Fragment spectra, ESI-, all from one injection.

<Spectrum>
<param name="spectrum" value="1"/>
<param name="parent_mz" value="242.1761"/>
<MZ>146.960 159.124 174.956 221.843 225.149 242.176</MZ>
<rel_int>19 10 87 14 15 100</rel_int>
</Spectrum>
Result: Best ion formula, uncertain: C13H24NO3-. The call may need more than this one scan. Much of the strong signal is not assigned to this ion. Retention time: 934 s. CE 25.

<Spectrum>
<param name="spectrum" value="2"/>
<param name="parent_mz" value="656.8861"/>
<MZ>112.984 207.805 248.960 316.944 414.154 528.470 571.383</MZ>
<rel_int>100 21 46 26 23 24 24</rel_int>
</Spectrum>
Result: Probably not a sample metabolite as such: salt cluster ion, C10O10F15Na4-. Estimated probability 0.60. Retention time: 934 s. CE 25.

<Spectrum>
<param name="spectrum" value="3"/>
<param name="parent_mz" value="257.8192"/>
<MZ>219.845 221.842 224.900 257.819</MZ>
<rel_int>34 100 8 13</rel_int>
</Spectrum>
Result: Likely inorganic or metal-containing ion. This scan alone may not settle the call. Estimated probability 0.78. Retention time: 934 s. CE 25.

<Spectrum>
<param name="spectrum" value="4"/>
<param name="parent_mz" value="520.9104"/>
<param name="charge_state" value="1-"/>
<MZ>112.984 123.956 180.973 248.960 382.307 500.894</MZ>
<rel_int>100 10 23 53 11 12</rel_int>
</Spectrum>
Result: Likely inorganic or metal-containing ion. Estimated probability 0.80. Retention time: 935 s. CE 25.

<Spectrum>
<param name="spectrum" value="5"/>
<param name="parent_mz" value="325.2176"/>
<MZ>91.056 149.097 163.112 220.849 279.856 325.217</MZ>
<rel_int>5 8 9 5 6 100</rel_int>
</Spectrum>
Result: Ion formula C22H29O2-; adduct and structure open. This scan alone may not settle the call. Retention time: 935 s. CE 25.

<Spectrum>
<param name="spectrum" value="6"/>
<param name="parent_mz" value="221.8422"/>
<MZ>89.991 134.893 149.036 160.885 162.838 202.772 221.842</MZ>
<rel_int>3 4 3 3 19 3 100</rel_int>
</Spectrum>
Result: Likely inorganic or metal-containing ion. Estimated probability 0.65. Retention time: 935 s. CE 25.

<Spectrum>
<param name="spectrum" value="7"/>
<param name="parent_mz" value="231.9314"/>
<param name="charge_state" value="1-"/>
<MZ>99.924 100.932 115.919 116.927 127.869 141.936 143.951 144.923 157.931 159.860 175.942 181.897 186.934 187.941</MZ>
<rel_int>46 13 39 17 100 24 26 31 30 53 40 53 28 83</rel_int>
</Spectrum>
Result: Likely inorganic or metal-containing ion. Estimated probability 0.80. Retention time: 935 s. CE 25.

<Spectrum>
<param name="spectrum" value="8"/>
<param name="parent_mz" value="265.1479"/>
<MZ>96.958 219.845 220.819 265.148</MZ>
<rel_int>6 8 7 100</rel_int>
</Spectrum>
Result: Likely inorganic or metal-containing ion. Estimated probability 0.80. Retention time: 936 s. CE 25.

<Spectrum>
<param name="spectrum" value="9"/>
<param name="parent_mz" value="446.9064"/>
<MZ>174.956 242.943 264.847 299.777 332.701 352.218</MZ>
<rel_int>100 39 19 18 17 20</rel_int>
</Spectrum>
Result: Likely inorganic or metal-containing ion. Estimated probability 0.65. Retention time: 936 s. CE 25.

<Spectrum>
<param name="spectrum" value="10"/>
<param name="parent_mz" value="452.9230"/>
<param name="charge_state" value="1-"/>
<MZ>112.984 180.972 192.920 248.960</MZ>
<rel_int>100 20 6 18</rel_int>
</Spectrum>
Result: Likely inorganic or metal-containing ion. Estimated probability 0.80. Retention time: 937 s. CE 25.

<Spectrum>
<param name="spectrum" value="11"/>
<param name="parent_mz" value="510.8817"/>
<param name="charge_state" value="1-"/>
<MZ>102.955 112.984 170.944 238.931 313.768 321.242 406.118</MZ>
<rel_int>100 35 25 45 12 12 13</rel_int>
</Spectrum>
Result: Likely inorganic or metal-containing ion. Estimated probability 0.80. Retention time: 937 s. CE 25.

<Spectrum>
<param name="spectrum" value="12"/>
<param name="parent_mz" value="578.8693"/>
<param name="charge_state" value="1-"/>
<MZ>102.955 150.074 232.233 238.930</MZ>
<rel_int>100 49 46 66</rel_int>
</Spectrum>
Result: Likely inorganic or metal-containing ion. This scan alone may not settle the call. Estimated probability 0.78. Retention time: 937 s. CE 25.

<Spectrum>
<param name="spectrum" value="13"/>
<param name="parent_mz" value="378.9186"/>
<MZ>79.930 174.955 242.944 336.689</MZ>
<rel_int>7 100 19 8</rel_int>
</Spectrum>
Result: Likely inorganic or metal-containing ion. Estimated probability 0.65. Retention time: 937 s. CE 25.

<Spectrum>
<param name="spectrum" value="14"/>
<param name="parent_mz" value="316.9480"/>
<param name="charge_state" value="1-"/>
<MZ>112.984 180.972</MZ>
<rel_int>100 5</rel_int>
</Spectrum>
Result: Likely inorganic or metal-containing ion. Estimated probability 0.65. Retention time: 938 s. CE 25.

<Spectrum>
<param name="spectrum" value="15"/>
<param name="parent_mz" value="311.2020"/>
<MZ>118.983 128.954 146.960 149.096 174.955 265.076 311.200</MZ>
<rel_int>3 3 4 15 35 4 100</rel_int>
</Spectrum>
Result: Best ion formula, uncertain: C21H27O2-. Retention time: 938 s. CE 25.

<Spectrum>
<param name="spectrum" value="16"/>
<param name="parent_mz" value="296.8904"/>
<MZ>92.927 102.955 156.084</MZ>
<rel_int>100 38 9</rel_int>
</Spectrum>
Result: Probably not a sample metabolite as such: salt cluster ion, C3H3O6Cl2Na4-. This scan alone may not settle the call. Estimated probability 0.92. The spectrum may be mixed. Retention time: 939 s. CE 25.

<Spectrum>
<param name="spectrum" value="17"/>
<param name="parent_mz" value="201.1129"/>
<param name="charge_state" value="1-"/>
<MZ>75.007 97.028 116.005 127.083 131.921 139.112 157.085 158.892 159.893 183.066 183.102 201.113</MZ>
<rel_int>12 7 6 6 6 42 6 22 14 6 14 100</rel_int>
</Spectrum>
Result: Best ion formula, uncertain: C10H17O4-. This scan alone may not settle the call. The spectrum may be mixed. Retention time: 939 s. CE 25.

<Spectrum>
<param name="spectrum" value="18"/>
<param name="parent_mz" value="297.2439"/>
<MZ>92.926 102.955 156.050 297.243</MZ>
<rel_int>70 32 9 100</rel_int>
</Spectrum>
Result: Ion formula C18H33O3-; adduct and structure open. This scan alone may not settle the call. Much of the strong signal is not assigned to this ion. The spectrum may be mixed. Retention time: 939 s. CE 25.

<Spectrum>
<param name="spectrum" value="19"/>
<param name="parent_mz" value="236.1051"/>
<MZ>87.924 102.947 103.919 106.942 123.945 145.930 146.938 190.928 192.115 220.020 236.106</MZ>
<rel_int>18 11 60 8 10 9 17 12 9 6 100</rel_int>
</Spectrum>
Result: Likely inorganic or metal-containing ion. Estimated probability 0.80. The spectrum may be mixed. Retention time: 939 s. CE 25.

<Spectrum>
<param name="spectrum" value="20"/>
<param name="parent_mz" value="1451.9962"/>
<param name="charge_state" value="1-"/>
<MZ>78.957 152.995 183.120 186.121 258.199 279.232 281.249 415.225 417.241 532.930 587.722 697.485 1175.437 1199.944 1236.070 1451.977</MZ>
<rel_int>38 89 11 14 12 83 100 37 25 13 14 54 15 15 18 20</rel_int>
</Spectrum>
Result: Fragments: 281.249 C18H33O2-, 152.995 C3H6O5P-. Best ion formula, uncertain: C81H145O17P2-. Estimated probability 0.66. Retention time: 940 s. CE 25.

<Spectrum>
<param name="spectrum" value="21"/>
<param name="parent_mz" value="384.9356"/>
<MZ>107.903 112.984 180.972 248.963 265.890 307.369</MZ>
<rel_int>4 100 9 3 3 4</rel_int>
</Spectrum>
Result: Probably not a sample metabolite as such: salt cluster ion, C6O6F9Na2-. Estimated probability 0.96. Retention time: 940 s. CE 25.

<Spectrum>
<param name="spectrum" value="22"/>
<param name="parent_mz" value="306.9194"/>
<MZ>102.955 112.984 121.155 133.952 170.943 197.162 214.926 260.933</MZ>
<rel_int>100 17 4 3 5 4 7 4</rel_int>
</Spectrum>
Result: Likely inorganic or metal-containing ion. Estimated probability 0.80. Retention time: 940 s. CE 25.

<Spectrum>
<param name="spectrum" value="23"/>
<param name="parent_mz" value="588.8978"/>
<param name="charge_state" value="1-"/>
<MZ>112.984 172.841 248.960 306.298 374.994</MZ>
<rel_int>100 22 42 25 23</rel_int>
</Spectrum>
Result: Likely inorganic or metal-containing ion. Estimated probability 0.65. Retention time: 940 s. CE 25.

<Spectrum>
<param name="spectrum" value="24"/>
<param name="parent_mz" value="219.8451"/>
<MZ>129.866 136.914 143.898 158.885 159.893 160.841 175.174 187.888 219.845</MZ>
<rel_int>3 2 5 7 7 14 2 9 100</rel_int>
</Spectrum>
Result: Likely inorganic or metal-containing ion. Estimated probability 0.80. Retention time: 940 s. CE 25.

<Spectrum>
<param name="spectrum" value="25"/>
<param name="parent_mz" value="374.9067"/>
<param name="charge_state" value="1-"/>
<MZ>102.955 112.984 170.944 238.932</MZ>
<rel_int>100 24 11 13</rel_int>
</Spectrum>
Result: Probably not a sample metabolite as such: salt cluster ion, C5H5O10ClNa5-. Estimated probability 0.97. Retention time: 940 s. CE 25.

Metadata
Sample origin: Homo sapiens
Mass spectrometer: Thermo Q Exactive Orbitrap
Sample: a blank or control run
This injection: material: renal cancer cells; strain: RCC4; method: negative ion mode; medium: DMEM with 10% fetal bovine serum; extract: methanol-chloroform lipid extraction; genotype: control shRNA (shNC)
Title: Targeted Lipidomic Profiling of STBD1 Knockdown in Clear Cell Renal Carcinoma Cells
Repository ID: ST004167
